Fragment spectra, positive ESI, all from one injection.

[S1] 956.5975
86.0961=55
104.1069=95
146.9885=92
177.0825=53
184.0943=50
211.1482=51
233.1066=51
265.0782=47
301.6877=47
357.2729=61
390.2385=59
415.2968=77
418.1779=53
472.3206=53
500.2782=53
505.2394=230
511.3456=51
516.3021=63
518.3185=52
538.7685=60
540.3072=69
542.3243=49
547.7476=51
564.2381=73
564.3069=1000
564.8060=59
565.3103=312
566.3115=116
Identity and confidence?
Low-mass fragments fit 104.1069 C5H14NO+, 86.0961 C5H12N+. It comes off at 377 s.

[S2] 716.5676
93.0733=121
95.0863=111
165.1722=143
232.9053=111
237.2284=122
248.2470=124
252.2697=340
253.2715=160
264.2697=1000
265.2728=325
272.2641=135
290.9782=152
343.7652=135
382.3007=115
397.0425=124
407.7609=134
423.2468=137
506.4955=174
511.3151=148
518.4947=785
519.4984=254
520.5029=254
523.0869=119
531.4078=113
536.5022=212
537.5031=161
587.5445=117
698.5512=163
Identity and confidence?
Likely formula C40H77NO9 ([M+H]+, ion C40H78NO9+). It comes off at 644 s.

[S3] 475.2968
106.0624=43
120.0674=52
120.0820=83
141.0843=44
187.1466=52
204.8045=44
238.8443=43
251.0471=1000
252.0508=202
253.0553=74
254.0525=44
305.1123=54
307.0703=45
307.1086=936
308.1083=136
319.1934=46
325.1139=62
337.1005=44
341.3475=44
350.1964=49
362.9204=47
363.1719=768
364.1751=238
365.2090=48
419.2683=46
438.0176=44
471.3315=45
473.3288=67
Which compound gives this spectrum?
Likely formula C28H43O4P ([M+H]+, ion C28H44O4P+). A better scan would help confirm this. It comes off at 519 s.
Peak formulas, by exact mass: 419.2683 C25H40O3P+ (loss of C3H4O) | 363.1719 C20H28O4P+ | 307.1086 C16H20O4P+ | 251.0471 C12H12O4P+
Candidates for C28H43O4P [M+H]+, with the chance of each: CC(C)(C)CC(C)(C)c1ccc(OP(=O)(O)Oc2ccc(C(C)(C)CC(C)(C)C)cc2)cc1: 0.31 | bis(2,4-ditert-butylphenyl) hydrogen phosphate, CC(C)(C)c1ccc(OP(=O)(O)Oc2ccc(C(C)(C)C)cc2C(C)(C)C)c(C(C)(C)C)c1: 0.09 | bis(4-octylphenyl) hydrogen phosphate, CCCCCCCCc1ccc(OP(=O)(O)Oc2ccc(CCCCCCCC)cc2)cc1: 0.04 | CC(C)(C)CC(C)(C)c1ccccc1OP(=O)(O)Oc1ccccc1C(C)(C)CC(C)(C)C: 0.03 | something else: 0.53

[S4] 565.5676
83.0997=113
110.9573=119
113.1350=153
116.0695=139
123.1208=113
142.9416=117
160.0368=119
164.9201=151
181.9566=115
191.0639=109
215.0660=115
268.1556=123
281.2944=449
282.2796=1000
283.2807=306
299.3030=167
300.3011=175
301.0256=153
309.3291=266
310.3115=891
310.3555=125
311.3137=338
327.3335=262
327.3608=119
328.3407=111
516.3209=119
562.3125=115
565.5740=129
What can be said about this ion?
Tentative composition C36H73N2O2+. It comes off at 647 s.

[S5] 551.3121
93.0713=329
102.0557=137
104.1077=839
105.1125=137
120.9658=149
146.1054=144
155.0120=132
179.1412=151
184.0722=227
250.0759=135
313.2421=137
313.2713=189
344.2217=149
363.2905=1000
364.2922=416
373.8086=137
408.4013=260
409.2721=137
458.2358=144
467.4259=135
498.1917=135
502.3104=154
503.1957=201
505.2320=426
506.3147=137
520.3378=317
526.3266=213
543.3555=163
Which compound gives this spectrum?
Tentative composition C30H48O7P+. Another ion of the same compound would help confirm this. Much of the strong signal is not assigned to this ion. It comes off at 398 s.

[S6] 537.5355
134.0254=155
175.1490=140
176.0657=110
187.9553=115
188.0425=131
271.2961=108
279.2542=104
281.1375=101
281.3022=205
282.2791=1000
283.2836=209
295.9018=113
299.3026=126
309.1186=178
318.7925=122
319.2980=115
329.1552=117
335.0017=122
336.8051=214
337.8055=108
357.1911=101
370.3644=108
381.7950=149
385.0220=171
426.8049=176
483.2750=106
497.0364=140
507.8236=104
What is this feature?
Tentative composition C34H69N2O2+. Much of the strong signal is not assigned to this ion. It comes off at 637 s.

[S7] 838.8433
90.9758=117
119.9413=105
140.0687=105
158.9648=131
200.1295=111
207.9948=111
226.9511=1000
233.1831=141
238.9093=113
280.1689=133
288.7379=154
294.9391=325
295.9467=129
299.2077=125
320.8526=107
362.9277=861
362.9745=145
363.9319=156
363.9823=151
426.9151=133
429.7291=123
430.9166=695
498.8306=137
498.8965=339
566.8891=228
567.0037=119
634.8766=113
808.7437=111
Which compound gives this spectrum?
Probably not a sample metabolite as such: salt cluster ion, C12H12O24Na13+. A better scan would help confirm this. It comes off at 792 s.

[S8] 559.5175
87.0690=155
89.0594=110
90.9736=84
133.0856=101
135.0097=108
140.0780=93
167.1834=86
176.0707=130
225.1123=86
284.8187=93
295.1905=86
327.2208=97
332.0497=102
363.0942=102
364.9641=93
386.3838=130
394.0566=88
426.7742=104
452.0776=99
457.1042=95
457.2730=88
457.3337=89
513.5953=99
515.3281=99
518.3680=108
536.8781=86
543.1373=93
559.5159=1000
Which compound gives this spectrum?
Tentative composition C34H68N2NaO2+. Another ion of the same compound would help confirm this. It comes off at 638 s.

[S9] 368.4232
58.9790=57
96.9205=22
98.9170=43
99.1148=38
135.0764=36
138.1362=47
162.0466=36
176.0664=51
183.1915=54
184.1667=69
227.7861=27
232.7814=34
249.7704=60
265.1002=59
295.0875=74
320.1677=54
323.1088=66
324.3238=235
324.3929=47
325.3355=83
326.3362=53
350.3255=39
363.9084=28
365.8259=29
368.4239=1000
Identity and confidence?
Tentative composition C25H54N+. A better scan would help confirm this. It comes off at 754 s.

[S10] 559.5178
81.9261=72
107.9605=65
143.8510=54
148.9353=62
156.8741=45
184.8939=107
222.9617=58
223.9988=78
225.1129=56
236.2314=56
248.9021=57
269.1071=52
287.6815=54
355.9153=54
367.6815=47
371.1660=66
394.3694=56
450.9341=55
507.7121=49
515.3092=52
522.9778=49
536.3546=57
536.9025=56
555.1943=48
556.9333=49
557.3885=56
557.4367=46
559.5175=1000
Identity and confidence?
Tentative composition C34H68N2NaO2+. Another ion of the same compound would help confirm this. It comes off at 641 s.

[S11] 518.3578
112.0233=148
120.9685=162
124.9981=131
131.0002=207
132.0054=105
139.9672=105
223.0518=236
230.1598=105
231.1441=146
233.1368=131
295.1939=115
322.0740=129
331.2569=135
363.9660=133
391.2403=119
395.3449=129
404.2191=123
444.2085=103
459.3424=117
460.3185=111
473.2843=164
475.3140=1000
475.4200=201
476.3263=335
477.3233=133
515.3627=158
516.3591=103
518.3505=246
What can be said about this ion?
Tentative composition C25H54NNaO6P+. A better scan would help confirm this. It comes off at 502 s.

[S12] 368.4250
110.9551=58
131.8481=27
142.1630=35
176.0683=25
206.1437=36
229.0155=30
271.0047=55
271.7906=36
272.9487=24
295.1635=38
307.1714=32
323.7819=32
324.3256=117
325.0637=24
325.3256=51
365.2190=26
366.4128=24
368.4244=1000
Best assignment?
Tentative composition C25H54N+. A better scan would help confirm this. It comes off at 784 s.

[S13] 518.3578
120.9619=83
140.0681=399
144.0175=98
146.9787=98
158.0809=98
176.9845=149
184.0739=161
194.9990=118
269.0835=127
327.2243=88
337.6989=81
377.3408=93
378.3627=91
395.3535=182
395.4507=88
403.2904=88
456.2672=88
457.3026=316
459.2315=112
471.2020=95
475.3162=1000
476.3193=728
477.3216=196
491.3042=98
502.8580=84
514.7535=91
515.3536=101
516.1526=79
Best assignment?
Tentative composition C25H54NNaO6P+. It comes off at 497 s.
Peak formulas, by exact mass: 475.3162 C23H49NaO6P+ (loss of C2H5N) | 457.3026 C23H47NaO5P+ (loss of C2H7NO) | 377.3408 C23H46NaO2+ | 158.0809 C7H12NO3+ | 140.0681 C5H11NNaO2+

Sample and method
Organism or sample type: Mus musculus
Acquired on: maXis
Sample: health: healthy; extract: ethanol-water (9:1); method: extraction ethanol-water (9:1); C18 positive ESI; genotype: specific pathogen free; sex: female
Study: 3D Germ Free and Specific Pathogen Free Mice
Keywords: mouse
